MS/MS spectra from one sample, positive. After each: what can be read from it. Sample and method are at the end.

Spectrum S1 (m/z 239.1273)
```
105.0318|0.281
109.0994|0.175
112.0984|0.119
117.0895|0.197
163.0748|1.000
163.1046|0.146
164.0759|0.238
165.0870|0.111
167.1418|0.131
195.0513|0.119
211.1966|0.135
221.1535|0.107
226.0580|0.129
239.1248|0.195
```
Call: C13H19O4+; most likely C13H18O4 as [M+H]+. No structure assigned. Retention time: 5.9 min.

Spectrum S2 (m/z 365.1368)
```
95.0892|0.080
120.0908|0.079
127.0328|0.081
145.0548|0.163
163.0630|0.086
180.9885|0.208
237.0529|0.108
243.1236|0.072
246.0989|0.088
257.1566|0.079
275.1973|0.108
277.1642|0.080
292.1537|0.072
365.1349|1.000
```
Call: Tentative composition C20H22NaO5+. Retention time: 5.4 min.

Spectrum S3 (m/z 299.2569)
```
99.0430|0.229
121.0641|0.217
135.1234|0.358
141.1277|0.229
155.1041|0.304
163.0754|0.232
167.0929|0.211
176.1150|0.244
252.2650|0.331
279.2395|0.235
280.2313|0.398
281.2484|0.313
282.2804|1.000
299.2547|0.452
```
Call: Ion formula C18H35O3+; adduct and structure open. This scan alone may not settle the call. Much of the strong signal is not assigned to this ion. Retention time: 5.6 min.

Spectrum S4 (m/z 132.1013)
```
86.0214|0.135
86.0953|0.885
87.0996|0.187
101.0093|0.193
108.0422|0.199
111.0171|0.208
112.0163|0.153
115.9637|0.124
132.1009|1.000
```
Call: Ion formula C6H14NO2+; adduct and structure open. This scan alone may not settle the call. Retention time: 6.1 min.

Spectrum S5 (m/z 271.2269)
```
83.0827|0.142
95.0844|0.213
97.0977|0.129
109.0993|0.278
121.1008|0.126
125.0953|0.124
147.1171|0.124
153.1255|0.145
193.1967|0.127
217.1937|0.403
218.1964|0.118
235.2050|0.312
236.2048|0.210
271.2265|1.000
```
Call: Ion formula C16H31O3+; adduct and structure open. Retention time: 5.9 min.

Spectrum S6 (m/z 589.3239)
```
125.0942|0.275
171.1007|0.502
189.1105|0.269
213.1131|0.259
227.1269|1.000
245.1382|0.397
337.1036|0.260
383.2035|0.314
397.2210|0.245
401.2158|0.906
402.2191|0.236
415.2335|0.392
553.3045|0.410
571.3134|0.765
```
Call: Tentative composition C29H49O12+. Retention time: 5.2 min.
Assigned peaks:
- 171.1007 = C9H15O3+
- 189.1105 = C9H17O4+
- 227.1269 = C12H19O4+
- 245.1382 = C12H21O5+
- 383.2035 = C20H31O7+
- 397.2210 = C21H33O7+
- 401.2158 = C20H33O8+
- 415.2335 = C21H35O8+

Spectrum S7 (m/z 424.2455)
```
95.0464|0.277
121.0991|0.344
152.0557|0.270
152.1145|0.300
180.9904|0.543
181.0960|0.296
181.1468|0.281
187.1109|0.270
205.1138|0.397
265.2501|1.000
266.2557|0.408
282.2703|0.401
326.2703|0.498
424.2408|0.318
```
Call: Tentative composition C19H39NO7P+. This scan alone may not settle the call. Retention time: 6.0 min.

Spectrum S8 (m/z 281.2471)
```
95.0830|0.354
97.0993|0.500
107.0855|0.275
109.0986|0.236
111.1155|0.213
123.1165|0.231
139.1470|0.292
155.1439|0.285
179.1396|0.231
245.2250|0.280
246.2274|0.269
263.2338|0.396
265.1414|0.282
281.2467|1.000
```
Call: Ion formula C18H33O2+; adduct and structure open. Retention time: 5.7 min.

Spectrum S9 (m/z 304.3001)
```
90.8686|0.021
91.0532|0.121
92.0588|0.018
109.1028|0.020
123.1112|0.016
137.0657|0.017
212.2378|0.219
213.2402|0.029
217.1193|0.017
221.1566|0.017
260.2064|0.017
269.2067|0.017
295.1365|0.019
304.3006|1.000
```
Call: Ion formula C21H38N+; adduct and structure open. Retention time: 5.8 min.

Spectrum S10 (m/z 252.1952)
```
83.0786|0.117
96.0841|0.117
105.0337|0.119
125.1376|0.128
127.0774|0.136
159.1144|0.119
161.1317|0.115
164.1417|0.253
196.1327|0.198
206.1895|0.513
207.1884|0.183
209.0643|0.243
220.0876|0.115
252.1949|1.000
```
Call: Tentative composition C15H26NO2+. Retention time: 6.1 min.

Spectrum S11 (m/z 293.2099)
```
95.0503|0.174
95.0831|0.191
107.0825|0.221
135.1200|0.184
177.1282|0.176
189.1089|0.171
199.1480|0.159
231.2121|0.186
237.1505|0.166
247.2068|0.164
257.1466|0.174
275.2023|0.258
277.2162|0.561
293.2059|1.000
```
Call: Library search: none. No formula scored well. Retention time: 5.9 min.

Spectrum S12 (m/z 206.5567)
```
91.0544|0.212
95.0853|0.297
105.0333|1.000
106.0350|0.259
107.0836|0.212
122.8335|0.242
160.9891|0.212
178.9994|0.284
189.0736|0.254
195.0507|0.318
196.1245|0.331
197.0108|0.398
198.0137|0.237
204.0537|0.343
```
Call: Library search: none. No formula scored well. Retention time: 5.5 min.

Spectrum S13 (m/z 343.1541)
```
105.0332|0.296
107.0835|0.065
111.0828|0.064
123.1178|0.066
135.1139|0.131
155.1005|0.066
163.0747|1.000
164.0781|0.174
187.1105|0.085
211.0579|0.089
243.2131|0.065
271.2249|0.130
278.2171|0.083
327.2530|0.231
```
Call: [M+H]+ of C20H22O5; probably Di(propylene glycol) dibenzoate, CC(COCC(C)OC(=O)c1ccccc1)OC(=O)c1ccccc1 or a near isomer. (p = 0.74). Retention time: 5.6 min.
Candidates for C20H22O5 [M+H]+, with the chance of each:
- Di(propylene glycol) dibenzoate, CC(COCC(C)OC(=O)c1ccccc1)OC(=O)c1ccccc1 43%
- 3-(3-benzoyloxypropoxy)propyl benzoate, O=C(OCCCOCCCOC(=O)c1ccccc1)c1ccccc1 7%
- 2-(2-benzoyloxypropoxy)propyl benzoate, CC(COC(=O)c1ccccc1)OCC(C)OC(=O)c1ccccc1 6%
- other 44%
Assigned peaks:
- 105.0332 = C7H5O+
- 163.0747 = C10H11O2+
- 187.1105 = C13H15O+

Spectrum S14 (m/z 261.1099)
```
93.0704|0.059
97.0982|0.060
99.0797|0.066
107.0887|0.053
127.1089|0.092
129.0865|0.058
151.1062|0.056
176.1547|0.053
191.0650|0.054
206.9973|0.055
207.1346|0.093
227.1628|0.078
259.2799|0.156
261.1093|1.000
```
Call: Tentative composition C13H18NaO4+. This ion alone may not settle the call. Retention time: 5.7 min.

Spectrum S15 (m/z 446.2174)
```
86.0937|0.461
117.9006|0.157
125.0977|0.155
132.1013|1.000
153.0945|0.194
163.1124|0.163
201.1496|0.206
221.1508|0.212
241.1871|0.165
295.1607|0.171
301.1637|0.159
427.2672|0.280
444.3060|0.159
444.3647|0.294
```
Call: Tentative composition C24H32NO7+. Retention time: 5.6 min.

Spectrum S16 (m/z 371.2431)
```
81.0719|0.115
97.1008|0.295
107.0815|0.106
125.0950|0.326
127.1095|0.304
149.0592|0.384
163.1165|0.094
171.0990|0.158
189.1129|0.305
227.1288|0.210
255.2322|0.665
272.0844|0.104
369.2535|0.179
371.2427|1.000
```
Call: Tentative composition C20H35O6+. This scan alone may not settle the call. Retention time: 5.6 min.

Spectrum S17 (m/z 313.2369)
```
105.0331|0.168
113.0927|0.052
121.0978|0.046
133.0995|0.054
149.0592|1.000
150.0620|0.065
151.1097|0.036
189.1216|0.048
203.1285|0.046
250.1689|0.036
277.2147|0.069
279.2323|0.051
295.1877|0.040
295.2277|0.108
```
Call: Tentative composition C18H33O4+. (p = 0.85). Retention time: 5.3 min.
Assigned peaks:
- 105.0331 = C7H5O+
- 149.0592 = C9H9O2+
- 277.2147 = C18H29O2+ loss of 2 H2O

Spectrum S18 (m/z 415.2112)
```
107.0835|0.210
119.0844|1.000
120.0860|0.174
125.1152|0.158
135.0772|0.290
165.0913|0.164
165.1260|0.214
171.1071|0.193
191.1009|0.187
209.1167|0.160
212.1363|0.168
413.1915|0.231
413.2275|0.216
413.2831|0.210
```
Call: Tentative composition C24H31O6+. Much of the strong signal is not assigned to this ion. Retention time: 5.3 min.

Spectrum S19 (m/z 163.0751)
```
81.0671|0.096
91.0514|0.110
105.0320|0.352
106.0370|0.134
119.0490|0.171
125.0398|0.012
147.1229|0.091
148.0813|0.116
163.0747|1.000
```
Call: Ion formula C10H11O2+; adduct and structure open. This scan alone may not settle the call. Retention time: 5.8 min.

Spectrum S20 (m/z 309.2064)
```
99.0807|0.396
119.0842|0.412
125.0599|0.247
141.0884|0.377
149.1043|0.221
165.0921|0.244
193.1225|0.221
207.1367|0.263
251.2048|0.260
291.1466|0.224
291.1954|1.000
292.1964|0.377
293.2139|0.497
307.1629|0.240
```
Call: Ion formula C18H29O4+; adduct and structure open. Much of the strong signal is not assigned to this ion. Retention time: 5.3 min.

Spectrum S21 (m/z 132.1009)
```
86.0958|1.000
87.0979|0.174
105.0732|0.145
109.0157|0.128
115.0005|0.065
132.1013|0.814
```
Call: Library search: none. No formula scored well. Mass differences fit CH2O2 to 86.0958. Small ions: 86.0958 C5H12N+. Retention time: 5.3 min.

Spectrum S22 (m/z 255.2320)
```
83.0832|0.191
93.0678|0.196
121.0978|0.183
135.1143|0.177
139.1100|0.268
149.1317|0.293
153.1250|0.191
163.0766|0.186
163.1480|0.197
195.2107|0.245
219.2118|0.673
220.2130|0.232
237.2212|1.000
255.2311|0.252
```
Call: Ion formula C16H31O2+; adduct and structure open. Much of the strong signal is not assigned to this ion. Retention time: 5.8 min.

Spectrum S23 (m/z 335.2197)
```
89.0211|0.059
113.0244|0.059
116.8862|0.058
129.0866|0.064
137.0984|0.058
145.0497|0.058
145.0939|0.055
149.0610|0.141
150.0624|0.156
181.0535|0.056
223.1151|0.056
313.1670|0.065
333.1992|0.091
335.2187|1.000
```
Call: Tentative composition C18H32NaO4+. This scan alone may not settle the call. Retention time: 5.3 min.

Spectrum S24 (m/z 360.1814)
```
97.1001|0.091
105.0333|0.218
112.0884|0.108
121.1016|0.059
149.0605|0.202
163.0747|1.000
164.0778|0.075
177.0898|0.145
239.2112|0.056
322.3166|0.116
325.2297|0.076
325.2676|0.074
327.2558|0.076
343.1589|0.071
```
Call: Tentative composition C20H26NO5+. (p = 0.81). Retention time: 5.7 min.
Assigned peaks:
- 97.1001 = C7H13+
- 105.0333 = C7H5O+
- 121.1016 = C9H13+
- 163.0747 = C10H11O2+
- 177.0898 = C11H13O2+

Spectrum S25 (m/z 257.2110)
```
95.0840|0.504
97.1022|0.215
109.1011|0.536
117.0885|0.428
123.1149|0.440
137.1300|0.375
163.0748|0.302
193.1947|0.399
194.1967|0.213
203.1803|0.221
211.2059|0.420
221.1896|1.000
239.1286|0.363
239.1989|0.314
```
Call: Ion formula C15H29O3+; adduct and structure open. Retention time: 5.7 min.

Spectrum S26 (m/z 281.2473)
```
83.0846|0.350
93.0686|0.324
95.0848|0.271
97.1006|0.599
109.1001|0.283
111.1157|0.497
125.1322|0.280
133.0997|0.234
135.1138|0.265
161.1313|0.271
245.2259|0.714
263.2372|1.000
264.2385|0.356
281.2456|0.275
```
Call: C18H33O2+; most likely C18H32O2 as [M+H]+. No structure assigned. Likely class: Fatty Acyls. (p = 0.81). Retention time: 6.2 min.
Assigned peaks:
- 83.0846 = C6H11+
- 93.0686 = C7H9+
- 95.0848 = C7H11+
- 97.1006 = C7H13+
- 109.1001 = C8H13+
- 111.1157 = C8H15+
- 125.1322 = C9H17+
- 133.0997 = C10H13+
- 245.2259 = C18H29+ loss of 2 H2O
- 263.2372 = C18H31O+ loss of H2O
- 281.2456 = C18H33O2+ (precursor)

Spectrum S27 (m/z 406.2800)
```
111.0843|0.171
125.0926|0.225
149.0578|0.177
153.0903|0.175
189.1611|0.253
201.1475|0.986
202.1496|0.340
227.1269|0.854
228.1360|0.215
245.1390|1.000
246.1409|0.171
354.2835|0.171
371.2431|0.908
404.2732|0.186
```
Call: Ion formula C20H40NO7+; adduct and structure open. This scan alone may not settle the call. Retention time: 5.6 min.

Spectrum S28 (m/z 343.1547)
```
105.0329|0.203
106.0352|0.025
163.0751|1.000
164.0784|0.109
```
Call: [M+H]+ of C20H22O5; probably Di(propylene glycol) dibenzoate, CC(COCC(C)OC(=O)c1ccccc1)OC(=O)c1ccccc1 or a near isomer. Likely class: Benzene and substituted derivatives. (p = 0.84). Retention time: 6.0 min.
Candidates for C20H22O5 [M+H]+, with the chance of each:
- Di(propylene glycol) dibenzoate, CC(COCC(C)OC(=O)c1ccccc1)OC(=O)c1ccccc1 43%
- 2-(2-benzoyloxypropoxy)propyl benzoate, CC(COC(=O)c1ccccc1)OCC(C)OC(=O)c1ccccc1 11%
- 3-(3-benzoyloxypropoxy)propyl benzoate, O=C(OCCCOCCCOC(=O)c1ccccc1)c1ccccc1 10%
- 2-(1-benzoyloxypropan-2-yloxy)propyl benzoate, CC(COC(=O)c1ccccc1)OC(C)COC(=O)c1ccccc1 9%
- other 27%
Assigned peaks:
- 105.0329 = C7H5O+
- 163.0751 = C10H11O2+

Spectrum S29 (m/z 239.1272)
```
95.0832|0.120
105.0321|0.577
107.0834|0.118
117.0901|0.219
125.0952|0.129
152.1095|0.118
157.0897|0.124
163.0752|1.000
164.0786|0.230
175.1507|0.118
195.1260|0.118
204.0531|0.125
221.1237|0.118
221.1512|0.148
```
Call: C13H19O4+; most likely C13H18O4 as [M+H]+. No structure assigned. Likely class: Benzene and substituted derivatives. (p = 0.81). Retention time: 5.3 min.
Candidates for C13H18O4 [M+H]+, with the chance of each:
- 1-(2-hydroxypropoxy)propan-2-yl benzoate, CC(O)COCC(C)OC(=O)c1ccccc1 29%
- 1-(1-hydroxypropan-2-yloxy)propan-2-yl benzoate, CC(CO)OCC(C)OC(=O)c1ccccc1 6%
- other 65%
Assigned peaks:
- 105.0321 = C7H5O+
- 117.0901 = C6H13O2+
- 125.0952 = C8H13O+
- 163.0752 = C10H11O2+ loss of C3H8O2

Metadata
Source: Homo sapiens
Mass spectrometer: maXis
Preparation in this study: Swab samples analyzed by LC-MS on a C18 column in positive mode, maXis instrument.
Method: C18 column, positive mode, maXis
Material: skin swab, foot
Title: Surferbiome London
Keywords: surferbiome, american gut
Repository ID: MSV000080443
